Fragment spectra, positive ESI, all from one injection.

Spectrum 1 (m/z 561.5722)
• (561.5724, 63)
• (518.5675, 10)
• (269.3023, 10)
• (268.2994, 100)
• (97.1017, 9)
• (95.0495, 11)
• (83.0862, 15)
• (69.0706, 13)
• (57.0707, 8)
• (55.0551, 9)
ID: Best ion formula, uncertain: C37H73N2O+. RT 17.1 min.

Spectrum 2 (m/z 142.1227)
• (142.1226, 100) [precursor]
• (84.0814, 98) [C5H10N+ (C3H6O lost)]
• (72.0450, 6) [C3H6NO+ (C5H10 lost)]
• (71.0611, 8)
• (58.0659, 58) [C3H8N+ (C5H8O lost)]
ID: Likely formula C8H15NO ([M+H]+, ion C8H16NO+). RT 17.2 min.

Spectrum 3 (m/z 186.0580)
• (186.0579, 100) [precursor]
• (168.0474, 4) [C8H10NOS+ (H2O lost)]
• (130.1591, 2)
• (126.0912, 1) [C7H12NO+ (COS lost)]
• (106.0654, 14) [C7H8N+ (CH4O2S lost)]
• (93.0576, 4) [C6H7N+•]
• (88.0220, 1) [C3H6NS+ (C5H6O2 lost)]
• (84.9602, 2)
ID: Best ion formula, uncertain: C8H12NO2S+. RT 17.0 min.

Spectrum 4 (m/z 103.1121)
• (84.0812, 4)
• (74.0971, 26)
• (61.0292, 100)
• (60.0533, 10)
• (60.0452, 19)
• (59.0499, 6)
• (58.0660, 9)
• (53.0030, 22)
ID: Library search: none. No formula scored well. By mass alone: 74.0971 C4H12N+, 59.0499 C3H7O+. RT 17.0 min.

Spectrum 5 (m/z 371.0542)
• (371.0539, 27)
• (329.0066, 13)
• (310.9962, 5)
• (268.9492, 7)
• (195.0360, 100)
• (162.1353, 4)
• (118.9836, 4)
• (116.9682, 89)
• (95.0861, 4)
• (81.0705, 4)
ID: Reads as metal adduct ion. RT 17.2 min.

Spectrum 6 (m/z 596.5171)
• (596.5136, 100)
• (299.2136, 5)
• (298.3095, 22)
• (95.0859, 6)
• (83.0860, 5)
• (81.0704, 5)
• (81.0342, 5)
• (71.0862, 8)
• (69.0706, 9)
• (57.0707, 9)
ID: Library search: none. No formula scored well. By mass alone: 95.0859 C7H11+, 83.0860 C6H11+, 81.0704 C6H9+, 81.0342 C5H5O+, 71.0862 C5H11+, 69.0706 C5H9+. RT 17.1 min.

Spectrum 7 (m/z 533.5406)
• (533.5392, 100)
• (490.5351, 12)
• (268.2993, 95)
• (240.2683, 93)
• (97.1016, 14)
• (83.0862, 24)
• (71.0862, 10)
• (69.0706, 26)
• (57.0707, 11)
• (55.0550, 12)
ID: Best ion formula, uncertain: C35H69N2O+. RT 17.1 min.

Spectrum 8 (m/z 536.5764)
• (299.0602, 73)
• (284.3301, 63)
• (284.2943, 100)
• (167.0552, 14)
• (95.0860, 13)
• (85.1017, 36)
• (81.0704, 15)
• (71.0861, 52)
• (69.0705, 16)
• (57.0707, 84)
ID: Ion formula C36H74NO+; adduct and structure open. This scan alone may not settle the call. RT 17.1 min.

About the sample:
Species: Homo sapiens
Instrument: Q-Exactive MS
Study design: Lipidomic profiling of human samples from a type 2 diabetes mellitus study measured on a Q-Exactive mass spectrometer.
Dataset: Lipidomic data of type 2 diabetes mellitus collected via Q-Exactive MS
Tags: metabolomics
